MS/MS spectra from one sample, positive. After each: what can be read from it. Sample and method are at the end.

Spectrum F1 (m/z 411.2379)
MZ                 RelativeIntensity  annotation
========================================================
93.0701            55                 C7H9+
95.0868            85                 C7H11+
97.1021            54                 C7H13+
99.0836            53
105.0734           85
107.0871           92                 C8H11+
109.1015           60                 C8H13+
119.0855           122                C9H11+
121.1027           102                C9H13+
123.0805           58                 C8H11O+
133.1006           56
135.1187           66                 C10H15+
145.1009           172                C11H13+
147.1170           123                C11H15+
151.0737           58                 C7H12NaO2+
159.1185           157                C12H15+
161.1357           95
171.1161           72
173.1342           140                C13H17+
187.1464           85
199.1480           60
201.1475           130                C11H21O3+
211.0973           85                 C11H15O4+
213.1657           68                 C16H21+ loss of C4H15NaO7
215.1796           74
227.0654           57
227.1815           100                C17H23+ loss of C3H13NaO7
247.1259           58
255.2148           117
267.1234           108                C12H20NaO5+ loss of C8H16O2
337.2124           56
395.3032           57
397.3167           146
409.2224           177
409.2567           193
411.2378           999                C20H36NaO7+ (precursor)
Result: Composition C20H36NaO7+; not identified further. Class: Glycerolipids. A better scan would help confirm this. Confidence 0.98. Elutes at 6.7 min.

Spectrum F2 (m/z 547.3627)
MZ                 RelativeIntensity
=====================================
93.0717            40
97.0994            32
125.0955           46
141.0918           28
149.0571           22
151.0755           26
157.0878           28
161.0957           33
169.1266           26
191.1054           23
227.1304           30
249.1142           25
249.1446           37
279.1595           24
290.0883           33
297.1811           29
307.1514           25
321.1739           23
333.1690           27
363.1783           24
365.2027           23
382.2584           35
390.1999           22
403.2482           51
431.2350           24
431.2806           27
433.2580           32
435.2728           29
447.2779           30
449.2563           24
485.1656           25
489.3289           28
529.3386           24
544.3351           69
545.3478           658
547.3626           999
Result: Tentative composition C30H52NaO7+. A better scan would help confirm this. Elutes at 6.7 min.

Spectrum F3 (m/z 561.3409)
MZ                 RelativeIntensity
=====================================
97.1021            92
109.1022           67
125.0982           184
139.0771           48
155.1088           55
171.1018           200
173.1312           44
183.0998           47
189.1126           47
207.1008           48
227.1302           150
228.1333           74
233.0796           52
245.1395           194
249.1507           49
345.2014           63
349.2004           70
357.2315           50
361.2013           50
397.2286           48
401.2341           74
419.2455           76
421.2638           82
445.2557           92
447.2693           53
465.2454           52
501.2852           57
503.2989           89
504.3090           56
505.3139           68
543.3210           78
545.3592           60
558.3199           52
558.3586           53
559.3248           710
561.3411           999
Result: Tentative composition C30H50NaO8+. The call may need more than this one scan. Elutes at 6.8 min.

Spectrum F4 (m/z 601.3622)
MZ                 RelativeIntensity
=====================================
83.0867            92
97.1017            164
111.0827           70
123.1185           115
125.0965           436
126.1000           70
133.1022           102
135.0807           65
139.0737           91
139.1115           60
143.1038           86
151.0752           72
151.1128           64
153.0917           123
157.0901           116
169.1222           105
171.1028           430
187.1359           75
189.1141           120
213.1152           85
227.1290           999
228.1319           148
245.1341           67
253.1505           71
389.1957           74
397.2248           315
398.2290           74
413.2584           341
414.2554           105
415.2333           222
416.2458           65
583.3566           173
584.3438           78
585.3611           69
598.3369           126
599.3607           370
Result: Fragments with one fitting formula: 133.1022 C10H13+, 123.1185 C9H15+, 97.1017 C7H13+, 83.0867 C6H11+. Elutes at 6.8 min.

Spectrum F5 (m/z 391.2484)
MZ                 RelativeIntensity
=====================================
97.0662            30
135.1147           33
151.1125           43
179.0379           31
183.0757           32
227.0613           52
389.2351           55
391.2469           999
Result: Tentative composition C21H36NaO5+. A better scan would help confirm this. Elutes at 6.9 min.

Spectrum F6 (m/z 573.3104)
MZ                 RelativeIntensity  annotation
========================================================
95.0869            126                C7H11+
107.0861           58                 C8H11+
109.1019           57                 C8H13+
125.0968           145                C8H13O+
139.0762           88                 C8H11O2+
140.0671           41
153.0942           53
155.0120           169
163.1104           36
165.1282           36
171.1020           77                 C9H15O3+
189.1121           41                 C9H17O4+
193.1251           35
209.0798           46                 C11H13O4+
213.1112           39
227.1315           145
239.2370           41                 C16H31O+
245.1404           69                 C12H21O5+
277.1790           43                 C17H25O3+
313.2765           999                C19H37O3+
314.2784           330
315.2821           43
333.1671           51                 C12H30O8P+
335.1900           35
359.1826           38
363.2198           35
385.1973           37
415.2393           35
417.2285           40
419.2425           37
457.2684           41
477.2465           44                 C19H42O11P+ loss of C6H8O
557.2939           34
557.3218           49
570.3409           96
571.3326           210
Result: Tentatively the lipid LPI 16:0 (C25H49O12P, [M+H]+). A better scan would help confirm this. Confidence 0.67. Elutes at 6.9 min.

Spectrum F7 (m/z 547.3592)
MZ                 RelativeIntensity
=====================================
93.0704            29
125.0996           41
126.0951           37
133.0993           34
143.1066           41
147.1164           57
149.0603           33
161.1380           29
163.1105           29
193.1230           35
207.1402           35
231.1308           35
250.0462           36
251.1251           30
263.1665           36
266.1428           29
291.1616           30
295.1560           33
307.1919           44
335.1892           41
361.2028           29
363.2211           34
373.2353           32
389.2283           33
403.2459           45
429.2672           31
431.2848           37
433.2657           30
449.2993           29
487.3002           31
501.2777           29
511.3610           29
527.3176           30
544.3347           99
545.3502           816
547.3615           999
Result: Tentative composition C30H52NaO7+. A better scan would help confirm this. Elutes at 6.9 min.

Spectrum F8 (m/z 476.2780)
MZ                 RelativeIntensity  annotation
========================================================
85.1024            48                 C6H13+
95.0883            109
119.0885           80
120.9691           134                C2H2O4P+
123.0421           51                 C5H8NaO2+
123.1157           62
125.0953           82
135.0793           66
153.0906           73                 C9H13O2+
165.0945           187
175.0730           60
175.1057           56
176.9942           85
187.1488           70                 C14H19+
189.1129           60                 C9H17O4+
193.1214           57
195.0042           208
227.0589           60
307.2225           50                 C17H32NaO3+ loss of C4H12NO4P
313.2752           719                C19H37O3+ loss of C2H7NNaO4P
314.2833           105
315.2841           48
329.1739           59
333.1416           56                 C13H27NaO6P+ loss of C8H17NO
335.1810           56                 C19H28O3P+ loss of C2H16NNaO4
353.2692           159                C19H38NaO4+ loss of C2H6NO3P
369.1412           93
415.2238           232                C19H37NaO6P+ loss of C2H7NO
416.2269           51
433.2342           999                C19H39NaO7P+ loss of C2H5N
433.2990           63
434.2414           287
459.2776           70
473.2838           148
474.2624           114
476.2810           156                C21H44NNaO7P+ (precursor)
Result: Probably LPE 16:0, C21H44NO7P, as [M+Na]+. Confidence 0.87. Elutes at 7.0 min.

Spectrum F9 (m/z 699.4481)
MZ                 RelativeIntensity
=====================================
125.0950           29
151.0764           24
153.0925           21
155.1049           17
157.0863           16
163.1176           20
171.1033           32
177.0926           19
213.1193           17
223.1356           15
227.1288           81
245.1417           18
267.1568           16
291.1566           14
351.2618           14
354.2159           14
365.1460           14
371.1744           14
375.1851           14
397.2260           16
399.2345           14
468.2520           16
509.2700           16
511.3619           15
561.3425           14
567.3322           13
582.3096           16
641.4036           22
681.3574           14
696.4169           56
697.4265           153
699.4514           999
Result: Ranked ion formulas (unconfirmed): C43H57F2N4O2+ (100% of fragment height). Elutes at 7.2 min.

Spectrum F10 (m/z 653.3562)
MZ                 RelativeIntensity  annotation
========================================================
85.0685            10
107.0891           16
123.0828           10
125.0970           14                 C8H13O+
135.0831           17
149.0974           11                 C10H13O+
153.0922           24                 C9H13O2+
171.1005           12
181.1225           12                 C11H17O2+
191.1068           12                 C12H15O2+
199.1334           10                 C11H19O3+
209.1167           9
211.0950           53                 C9H16NaO4+
225.1112           9
227.1330           30
239.1291           66                 C13H19O4+
249.1807           12
293.2106           11
327.1886           10
341.2128           13
375.2036           10                 C18H31O8+
411.2774           9                  C23H39O6+
429.2651           10                 C24H38NaO5+
437.2170           106
438.2198           15
439.2287           10                 C21H36NaO8+
443.2640           16
465.2500           169
466.2551           46
479.2975           13
593.3806           9
633.4332           10
650.3500           24
650.4319           28
651.3787           99
653.3553           999                C32H54NaO12+ (precursor)
Result: Tentative composition C32H54NaO12+. Confidence 0.57. Elutes at 7.3 min.

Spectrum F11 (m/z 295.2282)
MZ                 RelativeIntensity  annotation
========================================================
67.0573            84
79.0560            284
81.0351            430                C5H5O+
81.0714            355                C6H9+
83.0500            267                C5H7O+
83.0874            154
91.0557            279                C7H7+
93.0713            136                C7H9+
94.0760            66
95.0501            228                C6H7O+
95.0855            225                C7H11+
97.0664            93                 C6H9O+ loss of C12H22O2
105.0706           430                C8H9+ loss of C10H22O3
107.0507           112                C7H7O+ loss of C11H24O2
107.0865           224                C8H11+ loss of C10H20O3
109.0658           88                 C7H9O+ loss of C11H22O2
109.1017           274                C8H13+ loss of C10H18O3
117.0695           155                C9H9+ loss of C9H22O3
119.0862           256                C9H11+ loss of C9H20O3
121.1010           105                C9H13+ loss of C9H18O3
129.0724           113
131.0868           78                 C10H11+ loss of C8H20O3
133.1024           284                C10H13+ loss of C8H18O3
134.1055           89
135.1171           193                C10H15+ loss of C8H16O3
145.1022           87                 C11H13+ loss of C7H18O3
147.1190           166
151.1118           999                C10H15O+ loss of C8H16O2
153.1274           190                C10H17O+ loss of C8H14O2
161.1345           159
163.1131           129                C11H15O+ loss of C7H16O2
163.1469           77
165.1275           442                C11H17O+ loss of C7H14O2
166.1302           80
179.1437           134                C12H19O+ loss of C6H12O2
277.2177           200                C18H29O2+ loss of H2O
Result: Tentatively the lipid FA 18:3;O (C18H30O3, [M+H]+). Confidence 0.51. Elutes at 7.3 min.

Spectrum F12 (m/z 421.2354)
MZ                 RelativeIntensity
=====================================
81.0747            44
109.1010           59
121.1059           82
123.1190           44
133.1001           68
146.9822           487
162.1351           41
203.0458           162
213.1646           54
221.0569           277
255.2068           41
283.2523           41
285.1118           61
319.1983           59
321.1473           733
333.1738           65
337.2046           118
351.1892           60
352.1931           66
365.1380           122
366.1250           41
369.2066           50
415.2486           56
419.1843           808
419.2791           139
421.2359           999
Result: Composition C18H39NaO7P+; not identified further. Elutes at 7.4 min.

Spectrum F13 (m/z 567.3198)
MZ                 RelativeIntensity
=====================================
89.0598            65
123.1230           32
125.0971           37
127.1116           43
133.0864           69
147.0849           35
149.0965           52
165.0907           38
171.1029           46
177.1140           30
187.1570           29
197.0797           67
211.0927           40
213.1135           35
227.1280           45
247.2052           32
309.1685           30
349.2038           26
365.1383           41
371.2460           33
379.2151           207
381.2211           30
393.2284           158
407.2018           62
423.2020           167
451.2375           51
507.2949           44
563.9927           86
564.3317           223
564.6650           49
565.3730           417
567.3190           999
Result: Losses from the precursor: C2H4O2 to 507.2949. Fragments with one fitting formula: 89.0598 C4H9O2+. Elutes at 7.4 min.

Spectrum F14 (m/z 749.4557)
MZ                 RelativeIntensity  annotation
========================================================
89.0609            24
121.0656           9                  C8H9O+
125.0929           7
133.0852           17
147.0808           8                  C10H11O+
161.0961           6                  C11H13O+
163.1101           13
165.0885           10
166.0902           8
175.1502           8                  C13H19+
177.1132           24
189.1075           8
209.1170           13                 C12H17O3+
221.1383           8
227.1286           24                 C12H19O4+
232.1284           7
247.2067           21                 C17H27O+
291.2324           13                 C19H31O2+
317.2122           6                  C20H29O3+
335.1854           7                  C19H27O5+
337.2010           6                  C19H29O5+
391.2460           7
415.2379           10
425.2447           6
437.2195           10                 C23H33O8+
451.2336           10                 C24H35O8+
479.3084           8
539.2845           7                  C28H43O10+
625.3264           25                 C32H49O12+ loss of C9H16
683.4055           6                  C36H59O12+ loss of C5H6
745.4315           6
746.4284           27
746.4689           20
746.9641           6
747.4383           64
749.4537           999                C41H65O12+ (precursor)
Result: Tentative composition C41H65O12+. A better scan would help confirm this. Confidence 0.67. Elutes at 7.5 min.

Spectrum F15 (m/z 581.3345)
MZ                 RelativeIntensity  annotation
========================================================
97.1030            16
109.1026           7
125.0968           30                 C8H13O+
127.1140           19
153.0914           8
171.1024           50                 C9H15O3+
189.1140           15                 C9H17O4+
193.0878           9
211.0960           126
212.0986           14
227.1276           59
228.1307           8
249.1103           14                 C12H18NaO4+
253.1568           5
301.1418           34
302.1482           6
371.2448           56
372.2472           19
391.2104           20                 C20H32NaO6+ loss of C9H18O4
392.2103           5
393.2271           252
394.2314           62
395.2335           15
397.2361           5
411.2373           7
415.2331           9
437.2177           114                C21H34NaO8+ loss of C8H16O2
438.2232           31
578.3376           10
578.3807           11
579.3182           128
581.3331           999                C29H50NaO10+ (precursor)
Result: Tentative composition C29H50NaO10+. Elutes at 7.6 min.

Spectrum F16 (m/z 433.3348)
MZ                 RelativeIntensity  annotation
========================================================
85.0667            20
95.0506            20
109.1021           31
113.0580           26
121.1020           29
133.1035           35
135.1171           34
145.1016           45                 C11H13+
147.1175           142                C11H15+
159.1186           68                 C12H15+
161.1335           119                C12H17+
173.1335           87                 C13H17+
175.1499           21
187.1532           24
199.1497           24
255.2124           754                C19H27+ loss of C8H18O4
256.2156           152
271.2028           22
273.2230           999                C19H29O+ loss of C8H16O3
274.2259           224
357.2815           50                 C24H37O2+ loss of C3H8O2
415.3223           162                C27H43O3+ loss of H2O
416.3265           51
430.3236           65
431.2784           33
431.3233           32
433.3318           49                 C27H45O4+ (precursor)
Result: Tentatively Barbourgenin, CC1C2C(CC3C4CCC5CC(O)CCC5(C)C4CCC32C)OC12CCC(CO)CO2 or a related isomer (C27H44O4, [M+H]+). Confidence 0.50. Elutes at 7.6 min.

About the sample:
Species: Homo sapiens
Acquired on: maXis
Preparation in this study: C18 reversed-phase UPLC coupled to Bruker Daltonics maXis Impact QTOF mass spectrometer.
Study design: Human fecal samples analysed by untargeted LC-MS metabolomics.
Material: feces
Method: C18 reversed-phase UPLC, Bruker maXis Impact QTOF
Project: ONR - Human- QTOF
